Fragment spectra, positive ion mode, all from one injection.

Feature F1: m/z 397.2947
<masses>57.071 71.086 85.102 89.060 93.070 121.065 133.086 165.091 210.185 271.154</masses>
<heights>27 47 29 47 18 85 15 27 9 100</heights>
<assignment>"C4H9+" "C5H11+" "C6H13+" "" "C7H9+" "C8H9O+" "" "C10H13O2+" "" "C14H23O5+ (loss of C9H18)"</assignment>
Result: [M+H]+ of C23H40O5; a weak lead is nonoxynol 4, CCCCCCCCCc1ccc(OCCOCCOCCOCCO)cc1 or something close to it. Collision energy 27.5.
Structure candidates for C23H40O5 [M+H]+, most likely first: CCCCCCC(C)(C)c1ccc(OCCOCCOCCOCCO)cc1, p=0.08; nonoxynol 4, CCCCCCCCCc1ccc(OCCOCCOCCOCCO)cc1, p=0.07; other, p=0.85

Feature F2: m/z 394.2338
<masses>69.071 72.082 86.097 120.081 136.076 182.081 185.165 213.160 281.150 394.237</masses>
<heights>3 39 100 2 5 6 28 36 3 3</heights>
<assignment>"" "C4H10N+" "C5H12N+" "" "C8H10NO+" "C9H12NO3+" "C10H21N2O+" "C11H21N2O2+ (loss of C9H11NO3)" "" "C20H32N3O5+ (precursor)"</assignment>
Result: [M+H]+ of C20H31N3O5; a weak lead is Leu-Val-Tyr, CC(C)CC(N)C(=O)NC(C(=O)NC(Cc1ccc(O)cc1)C(=O)O)C(C)C or something close to it. Likely class: Polypeptides. Collision energy 27.5.
Structure candidates for C20H31N3O5 [M+H]+, most likely first: Leu-Val-Tyr, CC(C)CC(N)C(=O)NC(C(=O)NC(Cc1ccc(O)cc1)C(=O)O)C(C)C, p=0.41; Ile-Val-Tyr, CCC(C)C(N)C(=O)NC(C(=O)NC(Cc1ccc(O)cc1)C(=O)O)C(C)C, p=0.12; other, p=0.47

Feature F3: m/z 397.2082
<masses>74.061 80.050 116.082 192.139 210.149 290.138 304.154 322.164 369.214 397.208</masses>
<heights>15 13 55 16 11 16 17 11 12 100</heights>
<assignment>"C3H8NO+" "C5H6N+" "C4H10N3O+" "C12H18NO+" "C12H20NO2+ (loss of C6H9N3O4)" "C16H20NO4+ (loss of C2H9N3O2)" "C17H22NO4+ (loss of CH7N3O2)" "C15H22N4O4+•" "C17H29N4O5+ (loss of CO)" "C18H29N4O6+ (precursor)"</assignment>
Result: Ion C18H29N4O6+, likely [M+H]+ of C18H28N4O6; structure open. Collision energy 27.5.

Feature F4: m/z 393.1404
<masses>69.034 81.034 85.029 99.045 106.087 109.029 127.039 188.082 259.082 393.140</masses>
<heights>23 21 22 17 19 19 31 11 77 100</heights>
<assignment>"C4H5O+" "C5H5O+" "C4H5O2+" "C5H7O2+" "C4H12NO2+" "C6H5O2+" "C6H7O3+" "C10H10N3O+" "" "C17H21N4O7+ (precursor)"</assignment>
Result: Ion C17H21N4O7+, likely [M+H]+ of C17H20N4O7; structure open. Likely class: Pteridines and derivatives. Collision energy 27.5.
Structure candidates for C17H20N4O7 [M+H]+, most likely first: Cc1cc2nc3c(=O)[nH]c(=O)nc-3n(CC(O)C(O)C(O)CO)c2cc1CO, p=0.16; COc1cc2c(cc1C)nc1c(=O)[nH]c(=O)nc-1n2CC(O)C(O)C(O)CO, p=0.14; Cc1cc2c(cc1C)[n+]([O-])c1c(=O)[nH]c(=O)nc-1n2CC(O)C(O)C(O)CO, p=0.06; Cc1cc2c(nc3c(=O)[nH]c(=O)nc-3n2CC(O)C(O)C(O)CO)c(O)c1C (in silico), p=0.03; other, p=0.61

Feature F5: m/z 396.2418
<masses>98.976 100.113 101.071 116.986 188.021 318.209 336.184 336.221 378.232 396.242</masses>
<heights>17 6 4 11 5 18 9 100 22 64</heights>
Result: Mass differences fit H2O to 378.232, C2H4O2 to 336.221. By mass alone: 100.113 C6H14N+. Formula candidates: C18H38NO6S+ (40% of fragment height). Collision energy 27.5.

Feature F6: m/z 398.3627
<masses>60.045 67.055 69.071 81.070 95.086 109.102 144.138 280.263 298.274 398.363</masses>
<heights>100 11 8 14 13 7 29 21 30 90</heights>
<assignment>"C2H6NO+" "C5H7+" "C5H9+" "C6H9+" "C7H11+" "C8H13+" "C8H18NO+" "C18H34NO+ (loss of C6H14O2)" "C18H36NO2+ (loss of C6H12O)" "C24H48NO3+ (precursor)"</assignment>
Result: Probably Cer 24:1;O2, C24H47NO3, as [M+H]+. Collision energy 27.5.

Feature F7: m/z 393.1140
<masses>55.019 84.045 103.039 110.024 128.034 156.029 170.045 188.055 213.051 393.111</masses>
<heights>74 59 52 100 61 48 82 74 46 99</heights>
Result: Mass differences fit C6H12O6 to 213.051. By mass alone: 128.034 C5H6NO3+, 110.024 C5H4NO2+, 103.039 C4H7O3+, 84.045 C4H6NO+. Often a marker: 84.045 (glutamate or glutamine fragment); isomers are possible. Collision energy 27.5.

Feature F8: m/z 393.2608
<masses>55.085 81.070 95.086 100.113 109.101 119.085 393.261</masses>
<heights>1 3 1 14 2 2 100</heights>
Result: By mass alone: 109.101 C8H13+, 100.113 C6H14N+, 95.086 C7H11+, 81.070 C6H9+. Collision energy 27.5.

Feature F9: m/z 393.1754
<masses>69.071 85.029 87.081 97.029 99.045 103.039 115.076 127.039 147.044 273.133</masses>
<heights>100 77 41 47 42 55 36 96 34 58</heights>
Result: Mass differences fit C12H20O10 to 69.071. By mass alone: 127.039 C6H7O3+, 115.076 C6H11O2+, 103.039 C4H7O3+, 99.045 C5H7O2+, 97.029 C5H5O2+, 87.081 C5H11O+, 85.029 C4H5O2+. Collision energy 27.5.

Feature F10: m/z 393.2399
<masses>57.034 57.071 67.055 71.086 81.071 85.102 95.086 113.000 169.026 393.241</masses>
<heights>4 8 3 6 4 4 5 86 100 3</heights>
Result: Formula candidates: C19H38O6P+ (67% of fragment height); C24H34NaO3+ (67% of fragment height). Top candidate: [M+H]+ of C19H37O6P. If C19H38O6P+: assigned ions: 169.026 C4H10O5P+, 113.000 CH6O4P+, 95.086 C7H11+, 81.071 C6H9+, 71.086 C5H11+, 57.071 C4H9+, 57.034 C3H5O+. Collision energy 27.5.

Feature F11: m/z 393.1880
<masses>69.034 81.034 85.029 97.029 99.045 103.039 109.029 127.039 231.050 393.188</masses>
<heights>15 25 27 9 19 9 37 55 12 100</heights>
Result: By mass alone: 127.039 C6H7O3+, 109.029 C6H5O2+, 103.039 C4H7O3+, 99.045 C5H7O2+, 97.029 C5H5O2+, 85.029 C4H5O2+. Formula candidates: C19H30NaO7+ (68% of fragment height). Collision energy 27.5.

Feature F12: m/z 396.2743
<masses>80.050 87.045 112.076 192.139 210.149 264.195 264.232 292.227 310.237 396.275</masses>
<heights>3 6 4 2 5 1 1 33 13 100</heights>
<assignment>"C5H6N+" "C4H7O2+" "C6H10NO+" "C12H18NO+" "C12H20NO2+ (loss of C10H18O3)" "" "" "C18H30NO2+ (loss of C4H8O3)" "C18H32NO3+ (loss of C4H6O2)" "C22H38NO5+ (precursor)"</assignment>
Result: Best ion formula, uncertain: C22H38NO5+. Collision energy 27.5.

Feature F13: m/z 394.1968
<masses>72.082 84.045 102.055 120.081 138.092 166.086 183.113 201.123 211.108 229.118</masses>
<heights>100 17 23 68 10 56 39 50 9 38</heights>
<assignment>"C4H10N+" "C4H6NO+" "C4H8NO2+" "C8H10N+" "C8H12NO+" "C9H12NO2+" "C9H15N2O2+" "C9H17N2O3+ (loss of C10H11NO3)" "C10H15N2O3+ (loss of C9H13NO3)" "C10H17N2O4+ (loss of C9H11NO2)"</assignment>
Result: [M+H]+ of C19H27N3O6; a weak lead is Val-Glu-Phe, CC(C)C(N)C(=O)NC(CCC(=O)O)C(=O)NC(Cc1ccccc1)C(=O)O or something close to it. Likely class: Carboxylic acids and derivatives. Collision energy 27.5.
Structure candidates for C19H27N3O6 [M+H]+, most likely first: Val-Glu-Phe, CC(C)C(N)C(=O)NC(CCC(=O)O)C(=O)NC(Cc1ccccc1)C(=O)O, p=0.69; other, p=0.31

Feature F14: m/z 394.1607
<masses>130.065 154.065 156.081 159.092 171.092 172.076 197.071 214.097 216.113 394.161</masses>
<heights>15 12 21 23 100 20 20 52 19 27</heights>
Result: Mass differences fit C6H12O6 to 214.097. Formula candidates: C18H24N3O7+ (92% of fragment height). Top candidate: [M+H]+ of C18H23N3O7. If C18H24N3O7+: peaks explained: 216.113 C12H14N3O+, 214.097 C12H12N3O+, 197.071 C12H9N2O+, 172.076 C11H10NO+, 171.092 C11H11N2+, 159.092 C10H11N2+, 156.081 C11H10N+, 154.065 C11H8N+, 130.065 C9H8N+. Collision energy 27.5.

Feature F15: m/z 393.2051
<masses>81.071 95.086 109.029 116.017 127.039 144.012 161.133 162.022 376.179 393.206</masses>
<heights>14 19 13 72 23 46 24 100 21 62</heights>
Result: Mass differences fit NH3 to 376.179. Formula candidates: C17H33N2O6S+ (86% of fragment height). Top candidate: [M+H]+ of C17H32N2O6S. If C17H33N2O6S+: fragments: 376.179 C17H30NO6S+, 162.022 C5H8NO3S+, 161.133 C12H17+, 144.012 C5H6NO2S+, 127.039 C6H7O3+, 116.017 C4H6NOS+, 109.029 C6H5O2+, 95.086 C7H11+, 81.071 C6H9+. Collision energy 27.5.

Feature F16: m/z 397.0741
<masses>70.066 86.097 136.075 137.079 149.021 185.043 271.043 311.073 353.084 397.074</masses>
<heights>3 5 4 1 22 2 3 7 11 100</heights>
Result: Mass differences fit CO2 to 353.084, C3H2O3 to 311.073. Collision energy 27.5.

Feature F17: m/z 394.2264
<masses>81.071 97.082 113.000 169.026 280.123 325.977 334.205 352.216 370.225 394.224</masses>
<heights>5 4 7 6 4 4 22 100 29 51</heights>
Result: Mass differences fit C2H2O to 352.216, C2H4O2 to 334.205. Collision energy 27.5.

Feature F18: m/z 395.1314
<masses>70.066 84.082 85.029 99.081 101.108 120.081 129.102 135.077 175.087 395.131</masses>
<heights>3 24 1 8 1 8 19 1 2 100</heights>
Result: By mass alone: 129.102 C6H13N2O+, 120.081 C8H10N+, 101.108 C5H13N2+, 99.081 C6H11O+, 85.029 C4H5O2+. Often a marker: 120.081 (phenylalanine immonium); isomers are possible. Collision energy 27.5.

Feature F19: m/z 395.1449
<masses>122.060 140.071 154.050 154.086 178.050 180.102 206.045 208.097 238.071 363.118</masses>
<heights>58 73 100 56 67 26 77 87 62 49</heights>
<assignment>"C7H8NO+" "C7H10NO2+" "C7H8NO3+" "C8H12NO2+" "C9H8NO3+" "C10H14NO2+" "C10H8NO4+ (loss of C8H15NO4)" "C11H14NO3+ (loss of C7H9NO5)" "C11H12NO5+ (loss of C7H11NO3)" "C17H19N2O7+ (loss of CH4O)"</assignment>
Result: Best ion formula, uncertain: C18H23N2O8+. Collision energy 27.5.

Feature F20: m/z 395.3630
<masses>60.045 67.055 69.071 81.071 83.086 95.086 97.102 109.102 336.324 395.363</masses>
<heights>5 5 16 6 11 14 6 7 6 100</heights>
<assignment>"C2H6NO+" "C5H7+" "C5H9+" "C6H9+" "C6H11+" "C7H11+" "C7H13+" "C8H13+" "" "C24H47N2O2+ (precursor)"</assignment>
Result: Best ion formula, uncertain: C24H47N2O2+. Collision energy 27.5.

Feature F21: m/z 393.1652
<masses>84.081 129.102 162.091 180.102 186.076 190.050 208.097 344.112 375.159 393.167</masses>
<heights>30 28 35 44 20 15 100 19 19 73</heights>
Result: Formula candidates: C19H25N2O7+ (83% of fragment height). Top candidate: [M+H]+ of C19H24N2O7. If C19H25N2O7+: fragment formulas: 208.097 C11H14NO3+, 190.050 C10H8NO3+, 186.076 C8H12NO4+, 180.102 C10H14NO2+, 162.091 C10H12NO+, 129.102 C6H13N2O+, 84.081 C5H10N+. Collision energy 27.5.

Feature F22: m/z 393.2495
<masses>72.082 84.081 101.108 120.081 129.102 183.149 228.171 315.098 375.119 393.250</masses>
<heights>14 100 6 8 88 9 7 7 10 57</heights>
<assignment>"C4H10N+" "C5H10N+" "C5H13N2+" "C8H10N+" "C6H13N2O+" "C10H19N2O+" "C11H22N3O2+ (loss of C9H11NO2)" "" "" "C20H33N4O4+ (precursor)"</assignment>
Result: [M+H]+ of C20H32N4O4; a weak lead is Lys-Val-Phe, CC(C)C(NC(=O)C(N)CCCCN)C(=O)NC(Cc1ccccc1)C(=O)O or something close to it. Collision energy 27.5.
Structure candidates for C20H32N4O4 [M+H]+, most likely first: Lys-Val-Phe, CC(C)C(NC(=O)C(N)CCCCN)C(=O)NC(Cc1ccccc1)C(=O)O, p=0.67; other, p=0.33

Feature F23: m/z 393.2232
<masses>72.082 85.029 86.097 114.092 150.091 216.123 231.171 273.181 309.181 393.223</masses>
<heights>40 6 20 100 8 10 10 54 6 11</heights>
<assignment>"C4H10N+" "C4H5O2+" "C5H12N+" "C6H12NO+" "C9H12NO+" "C10H18NO4+ (loss of C7H15NO4)" "C11H23N2O3+ (loss of C6H10O5)" "C13H25N2O4+ (loss of C4H8O4)" "C16H25N2O4+ (loss of CH8O4)" "C17H33N2O8+ (precursor)"</assignment>
Result: Ion C17H33N2O8+, likely [M+H]+ of C17H32N2O8; structure open. Collision energy 27.5.

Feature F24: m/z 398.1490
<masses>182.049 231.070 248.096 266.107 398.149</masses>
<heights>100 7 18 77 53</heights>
<assignment>"C6H8N5S+" "" "" "C11H16N5OS+ (*n1cnc2c(NCC=C(C)CO)nc(SC)nc21)" "C16H24N5O5S+ (precursor)"</assignment>
Result: [M+H]+ of C16H23N5O5S, probably 2-Methylthioribosyl-trans-zeatin, CSc1nc(NCC=C(C)CO)c2ncn(C3OC(CO)C(O)C3O)c2n1. Collision energy 27.5.
Structure candidates for C16H23N5O5S [M+H]+, most likely first: 2-Methylthioribosyl-trans-zeatin, CSc1nc(NCC=C(C)CO)c2ncn(C3OC(CO)C(O)C3O)c2n1, p=0.71; other, p=0.29

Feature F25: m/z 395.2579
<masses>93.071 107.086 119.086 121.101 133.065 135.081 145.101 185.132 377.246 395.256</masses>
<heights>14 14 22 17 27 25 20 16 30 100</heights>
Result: By mass alone: 145.101 C11H13+, 135.081 C9H11O+, 121.101 C9H13+, 119.086 C9H11+, 107.086 C8H11+. Collision energy 27.5.

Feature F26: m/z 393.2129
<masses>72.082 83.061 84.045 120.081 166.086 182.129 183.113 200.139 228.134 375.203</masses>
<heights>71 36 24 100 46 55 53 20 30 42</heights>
<assignment>"C4H10N+" "C4H7N2+" "C4H6NO+" "C8H10N+" "C9H12NO2+" "C9H16N3O+" "C9H15N2O2+" "C9H18N3O2+ (loss of C10H11NO3)" "C10H18N3O3+ (loss of C9H11NO2)" "C19H27N4O4+ (loss of H2O)"</assignment>
Result: [M+H]+ of C19H28N4O5; a weak lead is Gln-Val-Phe, CC(C)C(NC(=O)C(N)CCC(N)=O)C(=O)NC(Cc1ccccc1)C(=O)O or something close to it. Likely class: Polypeptides. Collision energy 27.5.
Structure candidates for C19H28N4O5 [M+H]+, most likely first: Gln-Val-Phe, CC(C)C(NC(=O)C(N)CCC(N)=O)C(=O)NC(Cc1ccccc1)C(=O)O, p=0.52; other, p=0.48

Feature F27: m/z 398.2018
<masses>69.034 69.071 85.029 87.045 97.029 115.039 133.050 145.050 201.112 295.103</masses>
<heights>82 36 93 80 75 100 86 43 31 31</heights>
<assignment>"C4H5O+" "C5H9+" "C4H5O2+" "C4H7O2+" "C5H5O2+" "C5H7O3+" "C5H9O4+" "C6H9O4+" "C10H17O4+ (loss of C6H15NO6)" "C11H19O9+ (loss of C5H13NO)"</assignment>
Result: [M+NH4]+ of C16H28O10; a weak lead is 3-Methyl-3-butenyl apiosyl-(1->6)-glucoside, C=C(C)CCOC1OC(COC2OCC(O)(CO)C2O)C(O)C(O)C1O or something close to it. Collision energy 27.5.
Structure candidates for C16H28O10 [M+NH4]+, most likely first: 3-Methyl-3-butenyl apiosyl-(1->6)-glucoside, C=C(C)CCOC1OC(COC2OCC(O)(CO)C2O)C(O)C(O)C1O, p=0.10; other, p=0.90

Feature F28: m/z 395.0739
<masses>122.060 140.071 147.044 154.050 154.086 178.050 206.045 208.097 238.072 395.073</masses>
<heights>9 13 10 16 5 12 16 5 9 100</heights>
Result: By mass alone: 154.086 C8H12NO2+, 140.071 C7H10NO2+, 122.060 C7H8NO+. Collision energy 27.5.

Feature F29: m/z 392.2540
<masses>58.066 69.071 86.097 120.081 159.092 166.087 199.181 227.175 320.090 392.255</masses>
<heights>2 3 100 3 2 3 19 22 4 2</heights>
<assignment>"" "" "C5H12N+" "" "" "" "C11H23N2O+ (loss of C10H11NO3)" "C12H23N2O2+ (loss of C9H11NO2)" "" "C21H34N3O4+ (precursor)"</assignment>
Result: [M+H]+ of C21H33N3O4; a weak lead is Leu-Leu-Phe, CC(C)CC(N)C(=O)NC(CC(C)C)C(=O)NC(Cc1ccccc1)C(=O)O or something close to it. Likely class: Polypeptides. Collision energy 27.5.
Structure candidates for C21H33N3O4 [M+H]+, most likely first: Leu-Leu-Phe, CC(C)CC(N)C(=O)NC(CC(C)C)C(=O)NC(Cc1ccccc1)C(=O)O, p=0.21; Ile-Leu-Phe, CCC(C)C(N)C(=O)NC(CC(C)C)C(=O)NC(Cc1ccccc1)C(=O)O, p=0.05; Leu-Ile-Phe, CCC(C)C(NC(=O)C(N)CC(C)C)C(=O)NC(Cc1ccccc1)C(=O)O, p=0.05; Ile-Ile-Phe, CCC(C)C(N)C(=O)NC(C(=O)NC(Cc1ccccc1)C(=O)O)C(C)CC, p=0.04; other, p=0.65

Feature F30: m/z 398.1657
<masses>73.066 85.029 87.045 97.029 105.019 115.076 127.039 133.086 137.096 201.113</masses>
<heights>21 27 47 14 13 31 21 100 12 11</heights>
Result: Formula candidates: C15H28NO11+ (84% of fragment height). If C15H28NO11+: main product ions: 201.113 C10H17O4+, 137.096 C9H13O+, 133.086 C6H13O3+, 127.039 C6H7O3+, 115.076 C6H11O2+, 105.019 C3H5O4+, 97.029 C5H5O2+, 87.045 C4H7O2+, 85.029 C4H5O2+, 73.066 C4H9O+. Collision energy 27.5.

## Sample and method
Species named by the depositors: Astragalus membranaceus
Instrument: Q Exactive
Data set: Reference metabolome of Astragalus membranaceus, several tissues, redundant spectra removed
